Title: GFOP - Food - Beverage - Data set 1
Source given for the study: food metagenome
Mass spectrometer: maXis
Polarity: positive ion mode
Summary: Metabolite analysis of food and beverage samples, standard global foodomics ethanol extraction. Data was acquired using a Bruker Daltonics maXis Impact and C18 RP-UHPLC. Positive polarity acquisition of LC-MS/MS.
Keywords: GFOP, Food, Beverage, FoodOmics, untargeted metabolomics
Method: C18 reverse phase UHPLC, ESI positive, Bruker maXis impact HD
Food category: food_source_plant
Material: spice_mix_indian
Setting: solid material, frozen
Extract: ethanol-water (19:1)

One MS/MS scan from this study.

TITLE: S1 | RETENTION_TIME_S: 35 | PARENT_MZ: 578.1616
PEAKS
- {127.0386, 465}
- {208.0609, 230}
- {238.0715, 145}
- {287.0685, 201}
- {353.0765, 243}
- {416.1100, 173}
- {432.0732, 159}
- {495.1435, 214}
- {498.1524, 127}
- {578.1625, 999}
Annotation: C20H33N3NaO13S+; most likely C20H33N3O13S as [M+Na]+. No structure assigned. Class: Carboxylic acids and derivatives. Another ion of the same compound would help confirm this. Confidence 0.85.
Assigned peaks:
  127.0386 C6H7O3+
  208.0609 C10H10NO4+
  238.0715 C11H12NO5+
  353.0765 C13H18N2NaO6S+
  416.1100 C14H23N3NaO8S+
  498.1524 C19H29N3NaO9S+ (loss of CH4O4)
  578.1625 precursor
